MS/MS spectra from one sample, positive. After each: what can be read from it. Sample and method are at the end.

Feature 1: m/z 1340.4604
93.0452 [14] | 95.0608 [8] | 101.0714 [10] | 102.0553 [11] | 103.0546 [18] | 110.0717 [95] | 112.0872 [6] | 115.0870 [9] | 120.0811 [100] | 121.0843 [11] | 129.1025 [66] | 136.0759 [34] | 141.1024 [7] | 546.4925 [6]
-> Low-mass fragments fit 120.0811 C8H10N+, 110.0717 C5H8N3+, 103.0546 C8H7+. It comes off at 358 s.

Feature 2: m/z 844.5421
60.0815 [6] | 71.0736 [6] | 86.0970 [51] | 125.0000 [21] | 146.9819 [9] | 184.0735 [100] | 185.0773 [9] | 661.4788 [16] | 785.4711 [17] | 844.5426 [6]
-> Neutral losses: C3H9N to 785.4711. Fragments: 146.9819 C2H5NaO4P+, 86.0970 C5H12N+. Tentative composition C46H80NNaO9P+. (p = 0.64). It comes off at 210 s.

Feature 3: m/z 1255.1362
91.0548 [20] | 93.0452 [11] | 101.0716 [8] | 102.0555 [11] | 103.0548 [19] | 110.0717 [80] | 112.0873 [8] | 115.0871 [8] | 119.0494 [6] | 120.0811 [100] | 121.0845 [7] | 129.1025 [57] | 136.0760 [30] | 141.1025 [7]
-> Low-mass fragments fit 120.0811 C8H10N+, 110.0717 C5H8N3+, 91.0548 C7H7+. It comes off at 357 s.

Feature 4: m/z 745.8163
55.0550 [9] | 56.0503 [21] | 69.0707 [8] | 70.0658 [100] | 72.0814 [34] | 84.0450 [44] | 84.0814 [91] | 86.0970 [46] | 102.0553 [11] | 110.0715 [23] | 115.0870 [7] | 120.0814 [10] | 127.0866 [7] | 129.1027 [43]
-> Low-mass fragments fit 86.0970 C5H12N+, 84.0814 C5H10N+, 70.0658 C4H8N+. It comes off at 365 s.

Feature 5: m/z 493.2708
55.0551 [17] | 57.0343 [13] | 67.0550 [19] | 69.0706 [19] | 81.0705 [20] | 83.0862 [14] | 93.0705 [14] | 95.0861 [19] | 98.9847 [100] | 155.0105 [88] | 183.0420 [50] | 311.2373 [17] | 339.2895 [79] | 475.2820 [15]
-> Low-mass fragments fit 95.0861 C7H11+, 81.0705 C6H9+, 69.0706 C5H9+. Tentative formulas, best first: C27H42O6P+ 0.37. It comes off at 194 s.

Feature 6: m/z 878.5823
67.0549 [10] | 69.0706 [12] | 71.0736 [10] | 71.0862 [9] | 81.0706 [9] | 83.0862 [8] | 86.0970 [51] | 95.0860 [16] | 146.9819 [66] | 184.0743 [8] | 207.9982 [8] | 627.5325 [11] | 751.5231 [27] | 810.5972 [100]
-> Tentative composition C47H86NNaO10P+. Another ion of the same compound would help confirm this. (p = 0.70). It comes off at 335 s.

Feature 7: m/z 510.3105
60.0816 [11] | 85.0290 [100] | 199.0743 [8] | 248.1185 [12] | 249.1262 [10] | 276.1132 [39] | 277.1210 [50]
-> Low-mass fragments fit 85.0290 C4H5O2+, 60.0816 C3H10N+. Tentative formulas, best first: C33H40N3O2+ 0.14. It comes off at 205 s.

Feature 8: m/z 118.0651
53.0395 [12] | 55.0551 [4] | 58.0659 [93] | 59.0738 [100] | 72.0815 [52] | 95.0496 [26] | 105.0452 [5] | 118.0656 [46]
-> Ion formula C8H8N+; adduct and structure open. It comes off at 161 s.

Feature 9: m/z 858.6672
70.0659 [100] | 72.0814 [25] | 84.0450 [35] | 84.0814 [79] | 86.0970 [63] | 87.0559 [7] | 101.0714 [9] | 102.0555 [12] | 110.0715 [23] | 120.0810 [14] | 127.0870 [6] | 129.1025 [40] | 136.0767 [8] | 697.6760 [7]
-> Low-mass fragments fit 86.0970 C5H12N+, 84.0814 C5H10N+, 70.0659 C4H8N+. It comes off at 357 s.

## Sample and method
Source: Mus musculus
Mass spectrometer: Q Exactive Plus
Extract: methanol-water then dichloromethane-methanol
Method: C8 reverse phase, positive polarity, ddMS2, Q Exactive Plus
Material: lung tissue
Treatment: influenza A virus infection
Latitude and longitude as deposited: 35.19 N, 97.44 W
Health: influenza
Data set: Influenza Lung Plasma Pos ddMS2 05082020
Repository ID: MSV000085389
